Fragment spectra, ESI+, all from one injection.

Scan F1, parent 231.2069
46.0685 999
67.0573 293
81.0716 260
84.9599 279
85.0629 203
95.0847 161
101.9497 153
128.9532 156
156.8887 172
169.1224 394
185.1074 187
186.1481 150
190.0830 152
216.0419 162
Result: Mass differences fit C2H7N to 186.1481. Elutes at 204 s.

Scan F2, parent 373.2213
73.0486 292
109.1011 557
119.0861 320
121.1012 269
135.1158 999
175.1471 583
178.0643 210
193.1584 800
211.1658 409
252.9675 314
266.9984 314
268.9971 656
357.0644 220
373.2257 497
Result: C19H33O7+; most likely C19H32O7 as [M+H]+. No structure assigned. Elutes at 206 s.
Fragment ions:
109.1011: C8H13+
119.0861: C9H11+
121.1012: C9H13+
135.1158: C10H15+
175.1471: C13H19+
193.1584: C13H21O+
373.2257: C19H33O7+ (precursor)

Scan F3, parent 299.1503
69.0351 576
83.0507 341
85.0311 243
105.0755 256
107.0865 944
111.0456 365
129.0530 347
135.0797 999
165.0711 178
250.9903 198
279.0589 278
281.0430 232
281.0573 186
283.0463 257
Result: C15H23O6+; most likely C15H22O6 as [M+H]+. No structure assigned. A better scan would help confirm this. Elutes at 207 s.
Fragment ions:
69.0351: C4H5O+
83.0507: C5H7O+
107.0865: C8H11+
111.0456: C6H7O2+
135.0797: C9H11O+
165.0711: C13H9+

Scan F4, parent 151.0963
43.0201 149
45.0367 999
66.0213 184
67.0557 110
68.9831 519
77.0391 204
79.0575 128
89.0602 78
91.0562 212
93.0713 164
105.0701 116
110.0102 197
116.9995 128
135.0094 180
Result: Ion formula C6H15O4+; adduct and structure open. May be an in-source fragment. Some main peaks are unassigned, so the spectrum may be mixed. Elutes at 214 s.

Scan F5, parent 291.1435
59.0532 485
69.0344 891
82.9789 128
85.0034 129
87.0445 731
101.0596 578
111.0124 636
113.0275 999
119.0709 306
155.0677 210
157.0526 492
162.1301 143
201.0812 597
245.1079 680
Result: Ion formula C13H23O7+; adduct and structure open. Some main peaks are unassigned, so the spectrum may be mixed. Elutes at 218 s.

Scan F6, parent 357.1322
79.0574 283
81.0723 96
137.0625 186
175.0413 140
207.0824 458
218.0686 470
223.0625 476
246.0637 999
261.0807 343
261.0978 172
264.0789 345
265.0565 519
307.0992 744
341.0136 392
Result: Ion formula probably C20H21O6+. A better scan would help confirm this. Elutes at 219 s.

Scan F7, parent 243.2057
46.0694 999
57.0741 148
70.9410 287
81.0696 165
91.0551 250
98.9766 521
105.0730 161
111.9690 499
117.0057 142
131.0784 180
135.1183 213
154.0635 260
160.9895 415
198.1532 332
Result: No confident match or formula. Elutes at 220 s.

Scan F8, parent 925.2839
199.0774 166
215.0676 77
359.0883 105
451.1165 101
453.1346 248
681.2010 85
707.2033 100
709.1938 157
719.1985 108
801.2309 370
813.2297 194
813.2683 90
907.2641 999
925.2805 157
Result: Ion formula C56H45O13+; adduct and structure open. Likely class: 2-arylbenzofuran flavonoids. Elutes at 220 s.
Fragment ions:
199.0774: C13H11O2+
453.1346: C28H21O6+
707.2033: C47H31O7+
709.1938: C39H33O13+
719.1985: C44H31O10+
801.2309: C49H37O11+
813.2297: C50H37O11+
813.2683: C51H41O10+
925.2805: C56H45O13+ (precursor)

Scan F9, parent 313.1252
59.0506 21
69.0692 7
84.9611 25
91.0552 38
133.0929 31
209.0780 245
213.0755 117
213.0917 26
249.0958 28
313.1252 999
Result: C13H22NaO7+; most likely C13H22O7 as [M+Na]+. No structure assigned. Elutes at 221 s.
Ranked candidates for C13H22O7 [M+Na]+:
COC(=O)CC(C)OC(=O)CC(C)OC(=O)CC(C)O: 24%
not listed: 76%
Fragment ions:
59.0506: C3H7O+
91.0552: C7H7+
209.0780: C9H14NaO4+
313.1252: C13H22NaO7+ (precursor)

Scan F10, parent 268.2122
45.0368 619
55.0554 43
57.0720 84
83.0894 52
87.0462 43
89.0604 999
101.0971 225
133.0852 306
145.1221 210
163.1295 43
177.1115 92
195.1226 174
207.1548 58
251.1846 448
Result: Likely Tetraethyleneglycol monobutyl ether, CCCCOCCOCCOCCOCCO (C12H26O5, [M+NH4]+). Elutes at 222 s.
Ranked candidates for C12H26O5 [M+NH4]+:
Tetraethyleneglycol monobutyl ether, CCCCOCCOCCOCCOCCO: 88%
not listed: 12%
Fragment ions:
55.0554: C4H7+
89.0604: C4H9O2+ (*CCOCCO)
101.0971: C6H13O+ (*CCOCCCC)
133.0852: C6H13O3+ (*CCOCCOCCO)
145.1221: C8H17O2+ (*CCOCCOCCCC)
195.1226: C8H19O5+ (*OCCOCCOCCOCCO)
251.1846: C12H27O5+

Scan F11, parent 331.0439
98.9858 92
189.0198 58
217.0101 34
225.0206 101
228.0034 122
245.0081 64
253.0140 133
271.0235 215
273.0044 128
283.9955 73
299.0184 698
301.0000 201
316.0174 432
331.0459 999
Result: [M+H]+ of C16H10O8; a weak lead is 3,4'-Di-O-methylellagic acid, COc1cc2c(=O)oc3c(OC)c(O)cc4c(=O)oc(c1O)c2c34 or something close to it. Elutes at 225 s.

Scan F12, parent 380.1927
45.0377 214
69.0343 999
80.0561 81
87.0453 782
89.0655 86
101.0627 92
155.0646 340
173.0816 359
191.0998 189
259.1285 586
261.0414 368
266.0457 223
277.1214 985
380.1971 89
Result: Ion formula C16H30NO9+; adduct and structure open. A better scan would help confirm this. Elutes at 225 s.

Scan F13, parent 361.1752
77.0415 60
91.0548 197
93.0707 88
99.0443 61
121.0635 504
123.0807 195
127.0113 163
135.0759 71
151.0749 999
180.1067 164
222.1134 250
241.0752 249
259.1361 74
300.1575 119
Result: Fragments with one fitting formula: 93.0707 C7H9+, 91.0548 C7H7+. Elutes at 226 s.

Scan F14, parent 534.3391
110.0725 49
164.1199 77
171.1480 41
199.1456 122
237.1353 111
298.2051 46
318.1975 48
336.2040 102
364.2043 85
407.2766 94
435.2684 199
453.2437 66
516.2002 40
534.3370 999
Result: C26H44N7O5+; most likely C26H43N7O5 as [M+H]+. No structure assigned. Elutes at 236 s.
Ranked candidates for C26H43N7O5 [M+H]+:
CC(C)C1NC(=O)C(Cc2cnc[nH]2)NC(=O)C(C(C)C)NC(=O)C(C(C)C)NC(=O)C(C(C)C)NC1=O (in silico): 22%
not listed: 78%
Fragment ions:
199.1456: C10H19N2O2+
237.1353: C11H17N4O2+
298.2051: C17H24N5+
336.2040: C16H26N5O3+
435.2684: C21H35N6O4+
534.3370: C26H44N7O5+ (precursor)

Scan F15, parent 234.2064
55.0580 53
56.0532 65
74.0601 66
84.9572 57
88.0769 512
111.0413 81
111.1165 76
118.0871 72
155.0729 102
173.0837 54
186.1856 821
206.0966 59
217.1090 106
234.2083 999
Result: C12H28NO3+; most likely C12H27NO3 as [M+H]+. No structure assigned. Elutes at 237 s.
Ranked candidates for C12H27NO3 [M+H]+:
N,N-bis(2-hydroxyethyl)octan-1-amine oxide, CCCCCCCC[N+]([O-])(CCO)CCO: 48%
not listed: 52%
Fragment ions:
74.0601: C3H8NO+
88.0769: C4H10NO+
111.1165: C8H15+
118.0871: C5H12NO2+
186.1856: C11H24NO+
234.2083: C12H28NO3+ (precursor)

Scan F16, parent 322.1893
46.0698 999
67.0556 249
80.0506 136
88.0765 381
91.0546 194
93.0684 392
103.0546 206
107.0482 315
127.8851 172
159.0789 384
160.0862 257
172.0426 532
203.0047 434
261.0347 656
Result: Fragments with one fitting formula: 103.0546 C8H7+, 91.0546 C7H7+, 88.0765 C4H10NO+, 80.0506 C5H6N+, 67.0556 C5H7+. Elutes at 240 s.

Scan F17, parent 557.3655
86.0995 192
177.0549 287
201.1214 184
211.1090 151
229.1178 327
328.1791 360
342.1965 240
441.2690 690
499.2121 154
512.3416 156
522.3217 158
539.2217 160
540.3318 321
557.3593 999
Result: Mass differences fit CH3NO to 512.3416. Elutes at 243 s.

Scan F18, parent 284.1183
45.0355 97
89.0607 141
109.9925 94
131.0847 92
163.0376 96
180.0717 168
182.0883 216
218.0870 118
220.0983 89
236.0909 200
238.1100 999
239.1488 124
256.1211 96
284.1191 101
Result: Fragments with one fitting formula: 89.0607 C4H9O2+. Elutes at 245 s.

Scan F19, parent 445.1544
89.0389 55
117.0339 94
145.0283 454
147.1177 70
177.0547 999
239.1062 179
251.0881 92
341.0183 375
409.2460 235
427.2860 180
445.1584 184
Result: Fragments with one fitting formula: 147.1177 C11H15+, 89.0389 C7H5+. Elutes at 250 s.

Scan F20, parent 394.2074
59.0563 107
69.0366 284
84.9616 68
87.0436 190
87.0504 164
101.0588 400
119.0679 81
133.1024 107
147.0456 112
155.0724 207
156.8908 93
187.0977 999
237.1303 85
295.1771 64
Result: Ion formula probably C17H32NO9+. Elutes at 251 s.
Fragment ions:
87.0436: C4H7O2+
101.0588: C5H9O2+
133.1024: C10H13+
147.0456: C9H7O2+
187.0977: C9H15O4+
295.1771: C13H27O7+

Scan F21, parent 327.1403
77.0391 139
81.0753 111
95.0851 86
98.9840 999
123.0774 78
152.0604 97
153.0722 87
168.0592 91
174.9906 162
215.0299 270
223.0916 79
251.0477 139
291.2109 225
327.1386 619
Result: C14H24NaO7+; most likely C14H24O7 as [M+Na]+. No structure assigned. Another ion of the same compound would help confirm this. Elutes at 252 s.
Fragment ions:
77.0391: C6H5+
95.0851: C7H11+
123.0774: C6H12NaO+
327.1386: C14H24NaO7+ (precursor)

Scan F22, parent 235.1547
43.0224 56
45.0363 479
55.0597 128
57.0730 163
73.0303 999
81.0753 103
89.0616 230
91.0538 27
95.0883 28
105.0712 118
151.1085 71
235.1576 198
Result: Ion formula probably C11H23O5+. Another ion of the same compound would help confirm this. Some main peaks are unassigned, so the spectrum may be mixed. Elutes at 253 s.

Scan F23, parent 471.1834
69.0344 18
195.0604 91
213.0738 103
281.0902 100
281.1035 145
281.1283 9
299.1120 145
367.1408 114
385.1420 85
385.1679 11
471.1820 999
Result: Likely CC(O)CC(=O)OC(C)CC(=O)OC(C)CC(=O)OC(C)CC(=O)OC(C)CC(=O)O (C20H32O11, [M+Na]+). Likely class: Carboxylic acids and derivatives. Elutes at 254 s.
Ranked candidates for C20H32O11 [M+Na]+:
CC(O)CC(=O)OC(C)CC(=O)OC(C)CC(=O)OC(C)CC(=O)OC(C)CC(=O)O: 77%
not listed: 23%
Fragment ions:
69.0344: C4H5O+
213.0738: C8H14NaO5+
281.1035: C14H17O6+
367.1408: C18H23O8+
385.1679: C15H29O11+
471.1820: C20H32NaO11+ (precursor)

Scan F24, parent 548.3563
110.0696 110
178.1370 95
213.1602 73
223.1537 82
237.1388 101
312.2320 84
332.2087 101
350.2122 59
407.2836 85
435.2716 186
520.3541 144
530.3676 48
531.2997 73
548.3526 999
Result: Ion formula probably C27H46N7O5+. A better scan would help confirm this. Elutes at 254 s.
Fragment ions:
213.1602: C11H21N2O2+
237.1388: C16H17N2+
312.2320: C21H30NO+
332.2087: C17H26N5O2+
350.2122: C12H28N7O5+
435.2716: C21H35N6O4+
548.3526: C27H46N7O5+ (precursor)

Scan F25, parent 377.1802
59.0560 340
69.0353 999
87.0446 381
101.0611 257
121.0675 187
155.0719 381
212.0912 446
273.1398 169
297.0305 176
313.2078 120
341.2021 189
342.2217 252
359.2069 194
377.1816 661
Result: Ion formula C17H29O9+; adduct and structure open. A better scan would help confirm this. Some main peaks are unassigned, so the spectrum may be mixed. Elutes at 256 s.

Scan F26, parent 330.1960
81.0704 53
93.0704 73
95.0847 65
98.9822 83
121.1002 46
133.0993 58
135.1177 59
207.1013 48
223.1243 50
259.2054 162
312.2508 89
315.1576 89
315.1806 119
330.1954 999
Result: Ion formula probably C22H24N3+. A better scan would help confirm this. Elutes at 259 s.

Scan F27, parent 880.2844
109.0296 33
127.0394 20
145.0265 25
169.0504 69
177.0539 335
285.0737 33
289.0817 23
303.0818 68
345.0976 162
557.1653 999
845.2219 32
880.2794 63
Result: [M+NH4]+ of C40H46O21; a weak lead is COc1cc(C=CC(=O)OCC2OC(COC(C)=O)(OC3OC(COC(C)=O)C(OC(C)=O)C(O)C3OC(C)=O)C(OC(=O)C=Cc3ccc(O)c(OC)c3)C2O)ccc1O or something close to it. Likely class: Carboxylic acids and derivatives. Elutes at 259 s.
Ranked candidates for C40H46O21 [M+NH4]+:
COc1cc(C=CC(=O)OCC2OC(COC(C)=O)(OC3OC(COC(C)=O)C(OC(C)=O)C(O)C3OC(C)=O)C(OC(=O)C=Cc3ccc(O)c(OC)c3)C2O)ccc1O: 54%
COc1cc(C=CC(=O)OCC2OC(COC(C)=O)(OC3OC(COC(C)=O)C(O)C(OC(C)=O)C3OC(C)=O)C(OC(=O)C=Cc3ccc(O)c(OC)c3)C2O)ccc1O: 17%
COc1cc(C=CC(=O)OCC2OC(COC(C)=O)(OC3OC(COC(C)=O)C(OC(C)=O)C(OC(C)=O)C3O)C(OC(=O)C=Cc3ccc(O)c(OC)c3)C2O)ccc1O: 16%
not listed: 13%
Fragment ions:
169.0504: C8H9O4+
177.0539: C10H9O3+
345.0976: C18H17O7+
557.1653: C28H29O12+
880.2794: C40H50NO21+ (precursor)

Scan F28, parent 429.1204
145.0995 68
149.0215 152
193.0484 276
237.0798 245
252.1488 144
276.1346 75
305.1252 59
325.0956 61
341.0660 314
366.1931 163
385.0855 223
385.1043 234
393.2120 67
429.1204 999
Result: Ion formula probably C22H21O9+. A better scan would help confirm this. Elutes at 261 s.

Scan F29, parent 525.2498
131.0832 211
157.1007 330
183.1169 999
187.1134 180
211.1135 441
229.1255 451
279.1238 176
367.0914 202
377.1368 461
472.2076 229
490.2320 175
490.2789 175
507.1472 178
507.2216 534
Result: Ion formula probably C30H37O8+. Elutes at 267 s.
Fragment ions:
157.1007: C12H13+
183.1169: C14H15+
187.1134: C13H15O+
211.1135: C15H15O+
279.1238: C15H19O5+
377.1368: C23H21O5+

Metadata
Source given for the study: unidentified soil organisms
MS platform: TripleTOF 5600
Material: soil
Method: positive mode, TripleTOF 5600
Dataset: Nitrogen deposition soil samples
Keywords: untargeted soil metabolomics
